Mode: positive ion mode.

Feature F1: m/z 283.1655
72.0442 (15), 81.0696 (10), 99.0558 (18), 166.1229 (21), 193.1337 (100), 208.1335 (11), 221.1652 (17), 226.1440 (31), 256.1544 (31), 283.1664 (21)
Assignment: Ranked ion formulas (unconfirmed): C14H23N2O4+ (score 0.77, explains 100%). The first would be C14H22N2O4 as [M+H]+. Assuming C14H23N2O4+: fragment formulas: 256.1544 C13H22NO4+, 226.1440 C12H20NO3+, 221.1652 C13H21N2O+, 208.1335 C12H18NO2+, 193.1337 C11H17N2O+, 166.1229 C10H16NO+, 99.0558 C4H7N2O+, 81.0696 C6H9+, 72.0442 C3H6NO+. Mass differences fit HCN to 256.1544, C2H5NO2 to 208.1335. Collision energy 27.5.

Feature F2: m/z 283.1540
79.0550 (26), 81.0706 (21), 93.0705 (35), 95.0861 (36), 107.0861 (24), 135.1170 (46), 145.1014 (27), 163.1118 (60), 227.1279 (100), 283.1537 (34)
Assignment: C15H23O5+; most likely C15H22O5 as [M+H]+. No structure assigned. Collision energy 27.5.
Annotated peaks: 79.0550 = C6H7+; 81.0706 = C6H9+; 93.0705 = C7H9+; 95.0861 = C7H11+; 107.0861 = C8H11+; 135.1170 = C10H15+; 145.1014 = C11H13+; 163.1118 = C11H15O+; 227.1279 = C12H19O4+ (loss of C3H4O); 283.1537 = C15H23O5+ precursor

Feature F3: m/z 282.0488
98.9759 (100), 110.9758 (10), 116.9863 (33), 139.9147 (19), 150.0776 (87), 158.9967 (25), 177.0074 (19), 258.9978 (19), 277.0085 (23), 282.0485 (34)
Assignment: Fragments with one fitting formula: 150.0776 C6H8N5+. Collision energy 27.5.

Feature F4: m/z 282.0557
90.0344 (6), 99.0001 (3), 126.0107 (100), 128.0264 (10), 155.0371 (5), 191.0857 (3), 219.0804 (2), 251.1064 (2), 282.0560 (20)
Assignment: C13H14Cl2N3+; most likely C13H13Cl2N3 as [M+H]+. No structure assigned. Collision energy 27.5.
Possible structures for C13H13Cl2N3 [M+H]+ (probability): CN(Cc1ccc(Cl)nc1)Cc1ccc(Cl)nc1: 0.46; other: 0.54
Annotated peaks: 90.0344 = C6H4N+; 126.0107 = C6H5ClN+; 128.0264 = C6H7ClN+; 155.0371 = C7H8ClN2+; 282.0560 = C13H14Cl2N3+ precursor

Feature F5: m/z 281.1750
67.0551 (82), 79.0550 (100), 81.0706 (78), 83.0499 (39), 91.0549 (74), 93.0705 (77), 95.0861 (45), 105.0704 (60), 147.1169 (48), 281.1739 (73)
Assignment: Fragments with one fitting formula: 147.1169 C11H15+, 105.0704 C8H9+, 95.0861 C7H11+, 93.0705 C7H9+, 91.0549 C7H7+, 83.0499 C5H7O+, 81.0706 C6H9+, 79.0550 C6H7+. Possible markers: 91.0549 (benzyl or tropylium). Collision energy 27.5.

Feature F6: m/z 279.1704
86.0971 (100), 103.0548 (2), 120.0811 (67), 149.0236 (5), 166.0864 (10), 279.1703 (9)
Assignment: Tentatively H-Leu-Phe-OH, CC(C)CC(N)C(=O)NC(Cc1ccccc1)C(=O)O or a related isomer (C15H22N2O3, [M+H]+). Class: Carboxylic acids and derivatives. Collision energy 27.5.
Possible structures for C15H22N2O3 [M+H]+ (probability): H-Leu-Phe-OH, CC(C)CC(N)C(=O)NC(Cc1ccccc1)C(=O)O: 0.53; H-Ile-Phe, CCC(C)C(N)C(=O)NC(Cc1ccccc1)C(=O)O: 0.06; other: 0.41
Annotated peaks: 86.0971 = C5H12N+; 120.0811 = C8H10N+; 149.0236 = C8H5O3+; 166.0864 = C9H12NO2+; 279.1703 = C15H23N2O3+ precursor

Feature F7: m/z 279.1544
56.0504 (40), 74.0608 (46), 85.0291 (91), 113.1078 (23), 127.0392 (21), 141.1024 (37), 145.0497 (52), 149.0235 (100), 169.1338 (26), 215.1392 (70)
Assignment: Mass differences fit CH2O2 + H2O to 215.1392. Fragments with one fitting formula: 169.1338 C9H17N2O+, 141.1024 C7H13N2O+, 113.1078 C6H13N2+, 85.0291 C4H5O2+. Collision energy 27.5.

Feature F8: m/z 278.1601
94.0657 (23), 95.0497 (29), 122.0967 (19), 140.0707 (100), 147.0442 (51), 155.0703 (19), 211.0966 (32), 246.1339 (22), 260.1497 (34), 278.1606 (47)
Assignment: Best ion formula, uncertain: C12H24NO6+. Collision energy 27.5.
Possible structures for C12H23NO6 [M+H]+ (probability): OCC(O)CC(O)C1CCC2C(O)C(O)C(CO)N12: 0.04; O=C(O)CCCCCN1CC(O)C(O)C(O)C1CO: 0.04; COC1CC(OC)(OC)C(O)C(CCNC(C)=O)O1: 0.03; other: 0.89
Annotated peaks: 94.0657 = C6H8N+; 95.0497 = C6H7O+; 122.0967 = C8H12N+; 140.0707 = C7H10NO2+; 147.0442 = C9H7O2+; 211.0966 = C11H15O4+ (loss of CH9NO2); 246.1339 = C11H20NO5+ (loss of CH4O); 260.1497 = C12H22NO5+ (loss of H2O); 278.1606 = C12H24NO6+ precursor

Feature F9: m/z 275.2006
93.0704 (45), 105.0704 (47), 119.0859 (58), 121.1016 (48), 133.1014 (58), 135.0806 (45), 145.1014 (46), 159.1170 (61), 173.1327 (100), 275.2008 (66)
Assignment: Fragments with one fitting formula: 173.1327 C13H17+, 159.1170 C12H15+, 145.1014 C11H13+, 135.0806 C9H11O+, 133.1014 C10H13+, 121.1016 C9H13+, 119.0859 C9H11+, 105.0704 C8H9+, 93.0704 C7H9+. Collision energy 27.5.

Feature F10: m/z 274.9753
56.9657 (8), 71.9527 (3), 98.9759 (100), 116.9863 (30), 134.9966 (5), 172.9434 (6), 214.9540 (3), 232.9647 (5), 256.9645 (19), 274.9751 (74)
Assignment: Likely inorganic or metal-containing ion. Collision energy 27.5.

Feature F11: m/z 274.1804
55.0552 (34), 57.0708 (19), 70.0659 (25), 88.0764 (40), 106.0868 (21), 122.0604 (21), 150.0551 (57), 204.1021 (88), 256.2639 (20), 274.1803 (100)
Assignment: Best ion formula, uncertain: C17H24NO2+. Collision energy 27.5.
Annotated peaks: 55.0552 = C4H7+; 57.0708 = C4H9+; 70.0659 = C4H8N+; 88.0764 = C4H10NO+; 106.0868 = C4H12NO2+; 122.0604 = C7H8NO+; 150.0551 = C8H8NO2+; 204.1021 = C12H14NO2+ (loss of C5H10); 274.1803 = C17H24NO2+ precursor

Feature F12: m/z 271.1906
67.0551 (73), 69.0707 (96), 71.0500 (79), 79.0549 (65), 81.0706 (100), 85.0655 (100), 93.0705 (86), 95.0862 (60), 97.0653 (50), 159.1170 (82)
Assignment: Fragments with one fitting formula: 97.0653 C6H9O+, 95.0862 C7H11+, 93.0705 C7H9+, 85.0655 C5H9O+, 81.0706 C6H9+, 79.0549 C6H7+. Collision energy 27.5.

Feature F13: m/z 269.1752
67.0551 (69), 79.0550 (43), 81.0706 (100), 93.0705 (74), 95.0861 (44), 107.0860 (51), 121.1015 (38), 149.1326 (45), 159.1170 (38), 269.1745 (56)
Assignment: Fragments with one fitting formula: 149.1326 C11H17+, 121.1015 C9H13+, 107.0860 C8H11+, 95.0861 C7H11+, 93.0705 C7H9+, 81.0706 C6H9+, 79.0550 C6H7+. Collision energy 27.5.

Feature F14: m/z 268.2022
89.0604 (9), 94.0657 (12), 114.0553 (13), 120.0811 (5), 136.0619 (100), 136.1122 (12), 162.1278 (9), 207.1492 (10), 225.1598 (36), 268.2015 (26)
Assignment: Fragments with one fitting formula: 162.1278 C11H16N+, 136.1122 C9H14N+, 120.0811 C8H10N+, 114.0553 C5H8NO2+, 94.0657 C6H8N+, 89.0604 C4H9O2+. Collision energy 27.5.

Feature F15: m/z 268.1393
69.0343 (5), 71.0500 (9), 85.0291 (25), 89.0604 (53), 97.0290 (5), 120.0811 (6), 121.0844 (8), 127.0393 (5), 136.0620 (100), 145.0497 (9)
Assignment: C10H22NO7+; most likely C10H18O7 as [M+NH4]+. No structure assigned. Some main peaks are unassigned, so the spectrum may be mixed. Collision energy 27.5.

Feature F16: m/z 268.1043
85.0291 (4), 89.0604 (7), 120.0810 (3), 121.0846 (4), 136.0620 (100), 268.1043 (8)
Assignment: Likely Adenosine, Nc1ncnc2c1ncn2C1OC(CO)C(O)C1O (C10H13N5O4, [M+H]+). Collision energy 27.5.
Possible structures for C10H13N5O4 [M+H]+ (probability): Adenosine, Nc1ncnc2c1ncn2C1OC(CO)C(O)C1O: 0.80; other: 0.20
Annotated peaks: 89.0604 = C4H9O2+; 136.0620 = C5H6N5+ protonated adenine; 268.1043 = C10H14N5O4+ precursor

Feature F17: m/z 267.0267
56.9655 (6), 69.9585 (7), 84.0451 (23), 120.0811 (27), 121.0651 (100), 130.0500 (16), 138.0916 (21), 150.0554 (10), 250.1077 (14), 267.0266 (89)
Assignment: Fragments with one fitting formula: 130.0500 C5H8NO3+, 84.0451 C4H6NO+. Possible markers: 84.0451 (glutamate or glutamine fragment). Collision energy 27.5.

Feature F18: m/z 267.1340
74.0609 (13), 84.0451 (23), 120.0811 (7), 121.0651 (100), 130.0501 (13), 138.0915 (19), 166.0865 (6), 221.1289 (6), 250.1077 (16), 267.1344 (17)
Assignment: Likely gamma-glutamyltyramine, NC(CCC(=O)NCCc1ccc(O)cc1)C(=O)O (C13H18N2O4, [M+H]+). Collision energy 27.5.
Possible structures for C13H18N2O4 [M+H]+ (probability): gamma-glutamyltyramine, NC(CCC(=O)NCCc1ccc(O)cc1)C(=O)O: 0.71; NC(=O)CCC(NCCc1ccc(O)cc1)C(=O)O: 0.03; other: 0.26
Annotated peaks: 74.0609 = C3H8NO+; 84.0451 = C4H6NO+; 120.0811 = C8H10N+; 121.0651 = C8H9O+ (*CCc1ccc(O)cc1); 130.0501 = C5H8NO3+ (*C(=O)CCC(N)C(=O)O); 138.0915 = C8H12NO+ (*NCCc1ccc(O)cc1); 166.0865 = C9H12NO2+ (*C(=O)NCCc1ccc(O)cc1); 221.1289 = C12H17N2O2+ (loss of CH2O2); 250.1077 = C13H16NO4+ (loss of NH3); 267.1344 = C13H19N2O4+ precursor

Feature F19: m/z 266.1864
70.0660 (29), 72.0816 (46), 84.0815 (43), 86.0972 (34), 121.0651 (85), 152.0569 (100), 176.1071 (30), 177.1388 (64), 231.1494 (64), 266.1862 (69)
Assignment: Mass differences fit H2O + NH3 to 231.1494. Fragments with one fitting formula: 121.0651 C8H9O+, 86.0972 C5H12N+, 84.0815 C5H10N+. Possible markers: 86.0972 (leucine or isoleucine immonium), 84.0815 (lysine or pipecolate immonium). Collision energy 27.5.

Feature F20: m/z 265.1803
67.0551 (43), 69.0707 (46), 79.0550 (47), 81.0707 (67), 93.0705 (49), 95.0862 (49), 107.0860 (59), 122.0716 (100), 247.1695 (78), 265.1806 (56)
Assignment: The ion is C16H25O3+. Collision energy 27.5.
Annotated peaks: 67.0551 = C5H7+; 69.0707 = C5H9+; 79.0550 = C6H7+; 81.0707 = C6H9+; 93.0705 = C7H9+; 95.0862 = C7H11+; 107.0860 = C8H11+; 247.1695 = C16H23O2+ (loss of H2O); 265.1806 = C16H25O3+ precursor

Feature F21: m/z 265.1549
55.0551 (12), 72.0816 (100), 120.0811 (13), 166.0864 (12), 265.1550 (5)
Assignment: [M+H]+ of C14H20N2O3; probably Valylphenylalanine, CC(C)C(N)C(=O)NC(Cc1ccccc1)C(=O)O or a near isomer. Collision energy 27.5.
Possible structures for C14H20N2O3 [M+H]+ (probability): Valylphenylalanine, CC(C)C(N)C(=O)NC(Cc1ccccc1)C(=O)O: 0.77; other: 0.23
Annotated peaks: 55.0551 = C4H7+; 72.0816 = C4H10N+; 120.0811 = C8H10N+; 166.0864 = C9H12NO2+ (loss of C5H9NO); 265.1550 = C14H21N2O3+ precursor

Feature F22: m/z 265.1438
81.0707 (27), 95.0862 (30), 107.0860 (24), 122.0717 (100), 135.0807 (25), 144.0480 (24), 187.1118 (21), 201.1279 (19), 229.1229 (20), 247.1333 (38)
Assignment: C15H21O4+; most likely C15H20O4 as [M+H]+. No structure assigned. Collision energy 27.5.
Annotated peaks: 81.0707 = C6H9+; 95.0862 = C7H11+; 107.0860 = C8H11+; 135.0807 = C9H11O+; 187.1118 = C13H15O+ (loss of C2H6O3); 201.1279 = C14H17O+ (loss of CH2O2 + H2O); 229.1229 = C15H17O2+ (loss of 2 H2O); 247.1333 = C15H19O3+ (loss of H2O)

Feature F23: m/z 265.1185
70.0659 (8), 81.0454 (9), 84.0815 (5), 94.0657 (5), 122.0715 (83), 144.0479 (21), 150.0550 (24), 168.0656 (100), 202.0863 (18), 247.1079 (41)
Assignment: Best ion formula, uncertain: C13H17N2O4+. Collision energy 27.5.
Annotated peaks: 70.0659 = C4H8N+; 81.0454 = C4H5N2+; 84.0815 = C5H10N+; 94.0657 = C6H8N+; 150.0550 = C8H8NO2+; 168.0656 = C8H10NO3+ (loss of C5H7NO); 202.0863 = C12H12NO2+ (loss of CH5NO2); 247.1079 = C13H15N2O3+ (loss of H2O)

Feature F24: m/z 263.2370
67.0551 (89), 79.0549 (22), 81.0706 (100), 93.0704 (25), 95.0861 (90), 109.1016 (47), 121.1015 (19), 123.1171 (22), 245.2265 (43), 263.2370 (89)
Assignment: The ion is C18H31O+. Class: Fatty Acyls. Collision energy 27.5.
Annotated peaks: 67.0551 = C5H7+; 79.0549 = C6H7+; 81.0706 = C6H9+; 93.0704 = C7H9+; 95.0861 = C7H11+; 109.1016 = C8H13+; 121.1015 = C9H13+; 123.1171 = C9H15+; 245.2265 = C18H29+ (loss of H2O); 263.2370 = C18H31O+ precursor

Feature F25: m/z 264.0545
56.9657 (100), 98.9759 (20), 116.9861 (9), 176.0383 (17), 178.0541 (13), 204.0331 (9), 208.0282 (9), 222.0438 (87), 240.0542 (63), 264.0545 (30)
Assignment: Probably not a sample metabolite as such: calcium adduct ion, CaC11H14NO4+. Collision energy 27.5.

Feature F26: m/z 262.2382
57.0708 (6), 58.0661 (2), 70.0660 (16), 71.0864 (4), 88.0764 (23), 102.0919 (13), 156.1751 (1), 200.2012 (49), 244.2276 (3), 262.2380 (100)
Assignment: Likely 2-[2-(2-hydroxyethoxy)ethyl-octylamino]ethanol, CCCCCCCCN(CCO)CCOCCO (C14H31NO3, [M+H]+). Collision energy 27.5.
Possible structures for C14H31NO3 [M+H]+ (probability): 2-[2-(2-hydroxyethoxy)ethyl-octylamino]ethanol, CCCCCCCCN(CCO)CCOCCO: 0.70; other: 0.30
Annotated peaks: 57.0708 = C4H9+ (*CCCC); 70.0660 = C4H8N+; 71.0864 = C5H11+ (*CCCCC); 88.0764 = C4H10NO+; 102.0919 = C5H12NO+; 200.2012 = C12H26NO+ (*CCN(CCO)CCCCCCCC); 244.2276 = C14H30NO2+ (loss of H2O); 262.2380 = C14H32NO3+ precursor

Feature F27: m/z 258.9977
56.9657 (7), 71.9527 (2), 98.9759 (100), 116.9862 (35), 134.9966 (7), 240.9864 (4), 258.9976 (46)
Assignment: Likely inorganic or metal-containing ion. Collision energy 27.5.

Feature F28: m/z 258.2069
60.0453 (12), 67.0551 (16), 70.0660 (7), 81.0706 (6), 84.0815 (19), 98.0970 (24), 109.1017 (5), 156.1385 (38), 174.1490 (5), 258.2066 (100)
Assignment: Best ion formula, uncertain: C14H28NO3+. Collision energy 27.5.
Annotated peaks: 60.0453 = C2H6NO+; 67.0551 = C5H7+; 70.0660 = C4H8N+; 81.0706 = C6H9+; 84.0815 = C5H10N+; 98.0970 = C6H12N+; 109.1017 = C8H13+; 156.1385 = C9H18NO+; 174.1490 = C9H20NO2+ (loss of C5H8O); 258.2066 = C14H28NO3+ precursor

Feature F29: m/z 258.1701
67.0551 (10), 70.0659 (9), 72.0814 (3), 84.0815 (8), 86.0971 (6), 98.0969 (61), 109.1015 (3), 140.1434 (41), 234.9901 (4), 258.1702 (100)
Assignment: C13H24NO4+; most likely C13H23NO4 as [M+H]+. No structure assigned. Collision energy 27.5.
Possible structures for C13H23NO4 [M+H]+ (probability): CC(CC1CCCCN1C)OC(=O)CCC(=O)O (in silico): 0.08; 4-oxo-4-(1,2,2,3-tetramethylpiperidin-4-yl)oxybutanoic acid, CC1C(OC(=O)CCC(=O)O)CCN(C)C1(C)C: 0.04; other: 0.88
Annotated peaks: 67.0551 = C5H7+; 70.0659 = C4H8N+; 72.0814 = C4H10N+; 84.0815 = C5H10N+; 86.0971 = C5H12N+; 98.0969 = C6H12N+; 109.1015 = C8H13+; 140.1434 = C9H18N+; 258.1702 = C13H24NO4+ precursor

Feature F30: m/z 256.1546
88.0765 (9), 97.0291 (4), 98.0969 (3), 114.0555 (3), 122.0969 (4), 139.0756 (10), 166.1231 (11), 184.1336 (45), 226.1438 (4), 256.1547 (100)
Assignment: C13H22NO4+; most likely C13H21NO4 as [M+H]+. No structure assigned. Collision energy 27.5.
Annotated peaks: 88.0765 = C4H10NO+; 97.0291 = C5H5O2+; 98.0969 = C6H12N+; 114.0555 = C5H8NO2+; 122.0969 = C8H12N+; 139.0756 = C8H11O2+; 166.1231 = C10H16NO+ (loss of C3H6O3); 184.1336 = C10H18NO2+ (loss of C3H4O2); 226.1438 = C12H20NO3+ (loss of CH2O); 256.1547 = C13H22NO4+ precursor

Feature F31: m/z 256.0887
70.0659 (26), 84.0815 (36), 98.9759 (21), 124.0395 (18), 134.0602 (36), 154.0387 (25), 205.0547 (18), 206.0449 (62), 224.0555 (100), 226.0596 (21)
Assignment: No confident match or formula. Collision energy 27.5.

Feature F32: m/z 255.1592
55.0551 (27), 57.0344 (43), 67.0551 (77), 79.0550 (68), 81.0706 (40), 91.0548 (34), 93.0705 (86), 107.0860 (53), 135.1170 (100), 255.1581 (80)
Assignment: Fragments with one fitting formula: 135.1170 C10H15+, 107.0860 C8H11+, 93.0705 C7H9+, 91.0548 C7H7+, 81.0706 C6H9+, 79.0550 C6H7+. Possible markers: 91.0548 (benzyl or tropylium). Collision energy 27.5.

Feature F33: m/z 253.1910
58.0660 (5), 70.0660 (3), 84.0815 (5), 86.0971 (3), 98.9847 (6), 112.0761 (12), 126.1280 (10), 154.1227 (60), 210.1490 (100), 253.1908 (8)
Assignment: Ranked ion formulas (unconfirmed): C14H25N2O2+ (score 0.56, explains 82%). Assuming C14H25N2O2+: assigned ions: 210.1490 C12H20NO2+, 154.1227 C9H16NO+, 126.1280 C8H16N+, 112.0761 C6H10NO+, 84.0815 C5H10N+, 58.0660 C3H8N+. Collision energy 27.5.

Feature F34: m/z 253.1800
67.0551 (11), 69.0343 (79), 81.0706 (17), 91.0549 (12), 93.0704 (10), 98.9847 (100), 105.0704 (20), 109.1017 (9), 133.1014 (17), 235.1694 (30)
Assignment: The ion is C15H25O3+. Collision energy 27.5.
Annotated peaks: 67.0551 = C5H7+; 69.0343 = C4H5O+; 81.0706 = C6H9+; 91.0549 = C7H7+; 93.0704 = C7H9+; 105.0704 = C8H9+; 109.1017 = C8H13+; 133.1014 = C10H13+; 235.1694 = C15H23O2+ (loss of H2O)

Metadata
Source given for the study: Sedum alfredii
Mass spectrometer: Q Exactive
Project: Reference metabolome of Sedum alfredii, several tissues, redundant spectra removed
